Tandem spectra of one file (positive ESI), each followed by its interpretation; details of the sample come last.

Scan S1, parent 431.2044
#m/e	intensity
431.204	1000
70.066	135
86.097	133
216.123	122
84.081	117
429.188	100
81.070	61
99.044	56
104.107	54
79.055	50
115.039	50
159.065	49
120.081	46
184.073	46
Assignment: Fragments with one fitting formula: 120.081 C8H10N+, 115.039 C5H7O3+, 104.107 C5H14NO+, 99.044 C5H7O2+, 86.097 C5H12N+, 84.081 C5H10N+, 81.070 C6H9+, 79.055 C6H7+, 70.066 C4H8N+. Formula: undetermined. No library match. tR 2.3 min.

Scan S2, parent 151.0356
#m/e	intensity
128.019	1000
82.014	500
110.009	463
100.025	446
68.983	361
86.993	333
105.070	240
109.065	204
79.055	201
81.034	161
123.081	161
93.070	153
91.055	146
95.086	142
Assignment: Probably not a sample metabolite as such: magnesium adduct ion, MgC5H7N2O2+. Estimated probability 0.79. tR 2.3 min.

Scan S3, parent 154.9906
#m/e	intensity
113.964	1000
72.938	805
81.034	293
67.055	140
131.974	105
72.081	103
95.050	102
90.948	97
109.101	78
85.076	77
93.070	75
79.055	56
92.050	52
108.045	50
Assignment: Probably not a sample metabolite as such: iron adduct ion, FeC4H7N2O+. Estimated probability 0.94. tR 2.3 min.

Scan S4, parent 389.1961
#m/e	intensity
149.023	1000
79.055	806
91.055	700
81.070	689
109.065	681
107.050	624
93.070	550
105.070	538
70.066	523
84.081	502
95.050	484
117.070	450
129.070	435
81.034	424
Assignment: Fragments with one fitting formula: 129.070 C10H9+, 117.070 C9H9+, 109.065 C7H9O+, 107.050 C7H7O+, 105.070 C8H9+, 95.050 C6H7O+, 93.070 C7H9+, 91.055 C7H7+, 84.081 C5H10N+, 81.070 C6H9+, 81.034 C5H5O+, 79.055 C6H7+, 70.066 C4H8N+. Formula: undetermined. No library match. tR 2.3 min.

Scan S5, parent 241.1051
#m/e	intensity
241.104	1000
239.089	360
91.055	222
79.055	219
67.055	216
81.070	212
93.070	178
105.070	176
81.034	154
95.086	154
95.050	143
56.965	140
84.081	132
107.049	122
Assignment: Fragments with one fitting formula: 105.070 C8H9+, 95.086 C7H11+, 91.055 C7H7+, 84.081 C5H10N+, 81.070 C6H9+, 79.055 C6H7+, 67.055 C5H7+. Formula: undetermined. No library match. tR 2.3 min.

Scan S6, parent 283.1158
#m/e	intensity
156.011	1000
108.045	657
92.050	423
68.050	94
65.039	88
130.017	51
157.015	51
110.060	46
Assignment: Fragments with one fitting formula: 92.050 C6H6N+, 68.050 C4H6N+, 65.039 C5H5+. Formula: undetermined. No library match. tR 2.3 min.

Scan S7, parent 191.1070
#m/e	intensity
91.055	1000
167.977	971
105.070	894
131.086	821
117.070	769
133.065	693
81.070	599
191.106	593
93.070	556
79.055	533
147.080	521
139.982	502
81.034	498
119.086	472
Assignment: Best ion formula, uncertain: C12H15O2+. Estimated probability 0.80. tR 2.3 min.
Peak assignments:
- 191.106: C12H15O2+ precursor
- 147.080: C10H11O+ (loss of C2H4O)
- 133.065: C9H9O+ (loss of C3H6O)
- 131.086: C10H11+ (loss of C2H4O2)
- 119.086: C9H11+ (loss of C3H4O2)
- 117.070: C9H9+ (loss of C3H6O2)
- 105.070: C8H9+ (loss of C4H6O2)
- 93.070: C7H9+ (loss of C5H6O2)
- 91.055: C7H7+
- 81.070: C6H9+
- 81.034: C5H5O+
- 79.055: C6H7+

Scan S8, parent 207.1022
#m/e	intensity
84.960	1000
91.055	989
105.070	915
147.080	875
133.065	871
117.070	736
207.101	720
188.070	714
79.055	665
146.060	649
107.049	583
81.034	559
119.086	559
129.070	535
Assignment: Fragments with one fitting formula: 129.070 C10H9+, 119.086 C9H11+, 117.070 C9H9+, 105.070 C8H9+, 91.055 C7H7+, 81.034 C5H5O+, 79.055 C6H7+. Formula: undetermined. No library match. tR 2.2 min.

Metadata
Sample origin: Mus musculus
MS platform: Q Exactive
Study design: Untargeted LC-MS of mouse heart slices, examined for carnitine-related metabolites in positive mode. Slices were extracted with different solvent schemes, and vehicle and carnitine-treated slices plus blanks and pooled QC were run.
Sample metadata: material: heart slices; method: C8 column, positive mode, Q Exactive
Study: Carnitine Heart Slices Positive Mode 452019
